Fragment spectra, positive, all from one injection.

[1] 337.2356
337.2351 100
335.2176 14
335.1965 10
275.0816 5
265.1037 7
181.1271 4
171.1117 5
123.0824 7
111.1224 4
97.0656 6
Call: Composition C18H34NaO4+; not identified further. Another ion of the same compound would help confirm this. Retention time: 6.7 min.

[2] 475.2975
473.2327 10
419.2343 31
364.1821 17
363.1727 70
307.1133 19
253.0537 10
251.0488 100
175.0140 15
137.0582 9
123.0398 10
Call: Ion C28H44O4P+, likely [M+H]+ of C28H43O4P; structure open. Retention time: 6.5 min.

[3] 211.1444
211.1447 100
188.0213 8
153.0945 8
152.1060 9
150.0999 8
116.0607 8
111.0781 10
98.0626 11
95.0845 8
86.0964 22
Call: Ion C11H19N2O2+, likely [M+H]+ of C11H18N2O2; structure open. Retention time: 6.8 min.

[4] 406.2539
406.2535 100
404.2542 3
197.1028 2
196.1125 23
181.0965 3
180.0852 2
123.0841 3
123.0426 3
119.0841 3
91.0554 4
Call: [M+H]+ of C30H31N; best candidate, uncertain: diAMS, CC(C)(c1ccccc1)c1ccc(Nc2ccc(C(C)(C)c3ccccc3)cc2)cc1. Estimated probability 0.52. Retention time: 7.3 min.
Structure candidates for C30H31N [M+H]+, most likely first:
0.52 diAMS, CC(C)(c1ccccc1)c1ccc(Nc2ccc(C(C)(C)c3ccccc3)cc2)cc1
0.48 none of these
Assigned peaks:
406.2535: C30H32N+ precursor
196.1125: C14H14N+
91.0554: C7H7+

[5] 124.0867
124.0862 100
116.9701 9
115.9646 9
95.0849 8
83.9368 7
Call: Best ion formula, uncertain: C6H10N3+. A better scan would help confirm this. Retention time: 6.6 min.

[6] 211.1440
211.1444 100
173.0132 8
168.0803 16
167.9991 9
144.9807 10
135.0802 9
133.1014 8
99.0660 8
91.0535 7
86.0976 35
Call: Best ion formula, uncertain: C11H19N2O2+. A better scan would help confirm this. Retention time: 7.2 min.

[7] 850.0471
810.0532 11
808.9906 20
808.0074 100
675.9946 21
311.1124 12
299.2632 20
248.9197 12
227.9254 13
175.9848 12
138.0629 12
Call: No confident match or formula. Retention time: 6.2 min.

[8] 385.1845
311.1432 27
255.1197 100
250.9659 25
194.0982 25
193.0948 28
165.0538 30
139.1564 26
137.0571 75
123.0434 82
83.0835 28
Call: Best ion formula, uncertain: C19H29O8+. A better scan would help confirm this. Much of the strong signal is not assigned to this ion. Retention time: 7.2 min.

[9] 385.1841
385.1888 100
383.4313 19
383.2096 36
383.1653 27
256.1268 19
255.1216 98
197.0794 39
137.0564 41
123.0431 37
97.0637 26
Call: Best ion formula, uncertain: C19H29O8+. A better scan would help confirm this. Retention time: 7.4 min.

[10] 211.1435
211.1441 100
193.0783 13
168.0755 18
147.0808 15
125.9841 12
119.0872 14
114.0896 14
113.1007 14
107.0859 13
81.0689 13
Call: Best ion formula, uncertain: C11H19N2O2+. A better scan would help confirm this. Retention time: 7.1 min.

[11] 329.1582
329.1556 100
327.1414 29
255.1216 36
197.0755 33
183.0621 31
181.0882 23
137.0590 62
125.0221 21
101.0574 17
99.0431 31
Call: Best ion formula, uncertain: C14H26NaO7+. Another ion of the same compound would help confirm this. Retention time: 7.5 min.

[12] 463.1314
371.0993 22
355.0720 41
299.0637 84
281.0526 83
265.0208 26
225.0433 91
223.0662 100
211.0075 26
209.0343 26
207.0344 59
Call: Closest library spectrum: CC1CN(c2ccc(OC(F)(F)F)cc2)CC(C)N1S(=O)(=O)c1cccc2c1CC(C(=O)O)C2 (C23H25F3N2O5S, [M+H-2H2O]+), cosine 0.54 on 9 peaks; too weak to name it. Retention time: 6.3 min.

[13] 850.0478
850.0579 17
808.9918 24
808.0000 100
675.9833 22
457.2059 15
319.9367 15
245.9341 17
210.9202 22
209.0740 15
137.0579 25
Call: Neutral losses: C3H6 to 808.0000. Retention time: 6.4 min.

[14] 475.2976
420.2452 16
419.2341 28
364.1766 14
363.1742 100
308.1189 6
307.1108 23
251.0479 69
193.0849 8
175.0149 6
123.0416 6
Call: Ion C28H44O4P+, likely [M+H]+ of C28H43O4P; structure open. Class: Organic phosphoric acids and derivatives. Estimated probability 0.86. Retention time: 6.5 min.
Structure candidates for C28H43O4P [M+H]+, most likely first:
0.30 bis(2,4-ditert-butylphenyl) hydrogen phosphate, CC(C)(C)c1ccc(OP(=O)(O)Oc2ccc(C(C)(C)C)cc2C(C)(C)C)c(C(C)(C)C)c1
0.07 bis(2,6-ditert-butylphenyl) hydrogen phosphate, CC(C)(C)c1cccc(C(C)(C)C)c1OP(=O)(O)Oc1c(C(C)(C)C)cccc1C(C)(C)C
0.04 CC(C)(C)CC(C)(C)c1ccc(OP(=O)(O)Oc2ccc(C(C)(C)CC(C)(C)C)cc2)cc1
0.03 bis(3,5-ditert-butylphenyl) hydrogen phosphate, CC(C)(C)c1cc(OP(=O)(O)Oc2cc(C(C)(C)C)cc(C(C)(C)C)c2)cc(C(C)(C)C)c1
0.56 none of these
Assigned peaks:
420.2452: C24H37O4P+•
419.2341: C24H36O4P+
363.1742: C20H28O4P+
307.1108: C16H20O4P+
251.0479: C12H12O4P+
175.0149: C6H8O4P+

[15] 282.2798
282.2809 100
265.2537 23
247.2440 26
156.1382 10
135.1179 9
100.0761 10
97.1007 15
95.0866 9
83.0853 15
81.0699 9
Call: Tentatively the lipid FA 18:1 amide (C18H35NO, [M+H]+). Estimated probability 0.51. Retention time: 6.5 min.
Assigned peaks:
282.2809: C18H36NO+ precursor
265.2537: C18H33O+
247.2440: C18H31+
156.1382: C9H18NO+
135.1179: C10H15+
100.0761: C5H10NO+
97.1007: C7H13+
95.0866: C7H11+
83.0853: C6H11+
81.0699: C6H9+

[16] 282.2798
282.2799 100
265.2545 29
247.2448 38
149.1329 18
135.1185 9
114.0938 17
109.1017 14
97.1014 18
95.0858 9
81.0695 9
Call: Composition C18H36NO+; not identified further. Retention time: 6.5 min.

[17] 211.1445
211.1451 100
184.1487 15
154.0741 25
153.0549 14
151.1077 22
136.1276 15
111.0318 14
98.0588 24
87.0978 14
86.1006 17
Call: Ion C11H19N2O2+, likely [M+H]+ of C11H18N2O2; structure open. Retention time: 6.3 min.

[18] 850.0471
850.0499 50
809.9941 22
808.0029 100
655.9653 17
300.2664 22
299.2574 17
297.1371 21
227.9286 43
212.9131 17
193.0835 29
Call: Neutral losses: C3H6 to 808.0029. Retention time: 6.4 min.

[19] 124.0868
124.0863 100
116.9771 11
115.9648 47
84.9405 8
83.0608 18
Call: Composition C6H10N3+; not identified further. A better scan would help confirm this. Retention time: 6.6 min.

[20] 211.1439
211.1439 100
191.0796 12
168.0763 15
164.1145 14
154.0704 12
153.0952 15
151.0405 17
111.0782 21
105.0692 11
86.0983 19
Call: Best ion formula, uncertain: C11H19N2O2+. A better scan would help confirm this. Much of the strong signal is not assigned to this ion. Retention time: 7.0 min.

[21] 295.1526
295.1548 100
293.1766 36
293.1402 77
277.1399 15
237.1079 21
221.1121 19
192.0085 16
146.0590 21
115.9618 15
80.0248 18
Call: Unassigned. Retention time: 7.2 min.

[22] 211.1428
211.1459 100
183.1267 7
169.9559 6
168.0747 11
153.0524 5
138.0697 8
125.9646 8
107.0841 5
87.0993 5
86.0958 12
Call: Low-mass fragments fit 86.0958 C5H12N+. Retention time: 7.1 min.

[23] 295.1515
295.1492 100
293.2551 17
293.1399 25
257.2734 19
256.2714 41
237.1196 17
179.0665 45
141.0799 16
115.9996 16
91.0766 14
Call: Unknown. Retention time: 6.3 min.

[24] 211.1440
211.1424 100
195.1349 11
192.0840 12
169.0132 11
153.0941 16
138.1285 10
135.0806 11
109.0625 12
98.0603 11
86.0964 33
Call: Low-mass fragments fit 138.1285 C9H16N+, 86.0964 C5H12N+. Retention time: 6.5 min.

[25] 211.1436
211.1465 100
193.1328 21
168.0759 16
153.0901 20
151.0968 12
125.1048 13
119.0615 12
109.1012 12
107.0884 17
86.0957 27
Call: Neutral losses: H2O to 193.1328. Low-mass fragments fit 109.1012 C8H13+, 86.0957 C5H12N+. Retention time: 7.1 min.

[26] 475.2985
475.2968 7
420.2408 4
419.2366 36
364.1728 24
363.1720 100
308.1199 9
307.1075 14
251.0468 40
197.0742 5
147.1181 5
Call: Ion C28H44O4P+, likely [M+H]+ of C28H43O4P; structure open. Estimated probability 0.85. Retention time: 6.5 min.
Structure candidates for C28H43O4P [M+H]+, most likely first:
0.30 bis(2,4-ditert-butylphenyl) hydrogen phosphate, CC(C)(C)c1ccc(OP(=O)(O)Oc2ccc(C(C)(C)C)cc2C(C)(C)C)c(C(C)(C)C)c1
0.07 bis(2,6-ditert-butylphenyl) hydrogen phosphate, CC(C)(C)c1cccc(C(C)(C)C)c1OP(=O)(O)Oc1c(C(C)(C)C)cccc1C(C)(C)C
0.04 CC(C)(C)CC(C)(C)c1ccc(OP(=O)(O)Oc2ccc(C(C)(C)CC(C)(C)C)cc2)cc1
0.03 bis(3,5-ditert-butylphenyl) hydrogen phosphate, CC(C)(C)c1cc(OP(=O)(O)Oc2cc(C(C)(C)C)cc(C(C)(C)C)c2)cc(C(C)(C)C)c1
0.56 none of these
Assigned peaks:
475.2968: C28H44O4P+ precursor
419.2366: C24H36O4P+
363.1720: C20H28O4P+
251.0468: C12H12O4P+
147.1181: C11H15+

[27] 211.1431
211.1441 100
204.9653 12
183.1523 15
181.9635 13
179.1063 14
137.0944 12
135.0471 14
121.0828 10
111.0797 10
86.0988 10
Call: Composition C11H19N2O2+; not identified further. A better scan would help confirm this. Retention time: 7.1 min.

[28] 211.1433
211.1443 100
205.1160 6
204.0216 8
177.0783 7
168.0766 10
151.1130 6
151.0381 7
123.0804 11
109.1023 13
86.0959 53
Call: Ion C11H19N2O2+, likely [M+H]+ of C11H18N2O2; structure open. A better scan would help confirm this. Estimated probability 0.78. Retention time: 6.4 min.
Structure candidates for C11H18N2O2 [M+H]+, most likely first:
0.27 Cyclo(proline-leucine), CC(C)CC1NC(=O)C2CCCN2C1=O
0.10 6-amino-N-(furan-2-ylmethyl)hexanamide, NCCCCCC(=O)NCc1ccco1
0.63 none of these
Assigned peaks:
211.1443: C11H19N2O2+ precursor
151.1130: C10H15O+
123.0804: C8H11O+
109.1023: C8H13+
86.0959: C5H12N+

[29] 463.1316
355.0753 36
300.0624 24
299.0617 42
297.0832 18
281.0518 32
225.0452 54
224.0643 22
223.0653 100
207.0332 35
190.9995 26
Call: Unknown. Retention time: 6.3 min.

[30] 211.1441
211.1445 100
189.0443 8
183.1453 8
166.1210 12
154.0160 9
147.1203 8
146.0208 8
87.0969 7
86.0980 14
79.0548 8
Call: Best ion formula, uncertain: C11H19N2O2+. Retention time: 6.4 min.

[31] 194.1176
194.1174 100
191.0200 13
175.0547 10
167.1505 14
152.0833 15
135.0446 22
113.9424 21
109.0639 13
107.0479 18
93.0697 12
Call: Ion C11H16NO2+, likely [M+H]+ of C11H15NO2; structure open. Retention time: 6.2 min.

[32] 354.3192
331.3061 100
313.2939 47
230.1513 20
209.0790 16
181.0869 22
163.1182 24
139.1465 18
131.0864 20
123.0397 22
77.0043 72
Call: Low-mass fragments fit 131.0864 C10H11+. Retention time: 7.3 min.

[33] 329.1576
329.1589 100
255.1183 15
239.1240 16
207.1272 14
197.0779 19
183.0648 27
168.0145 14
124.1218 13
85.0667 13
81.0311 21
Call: Best ion formula, uncertain: C14H26NaO7+. Another ion of the same compound would help confirm this. Retention time: 7.5 min.

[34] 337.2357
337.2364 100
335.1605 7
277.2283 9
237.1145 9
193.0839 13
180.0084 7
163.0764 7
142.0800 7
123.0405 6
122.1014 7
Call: Composition C18H34NaO4+; not identified further. Another ion of the same compound would help confirm this. Retention time: 6.7 min.

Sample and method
Mass spectrometer: maXis
Study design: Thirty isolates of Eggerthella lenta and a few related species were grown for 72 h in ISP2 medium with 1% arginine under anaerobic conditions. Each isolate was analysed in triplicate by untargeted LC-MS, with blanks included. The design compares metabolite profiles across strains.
Sample: run type: blank; method: maXis
Project: UCSF E lenta cultures of 30 isolates
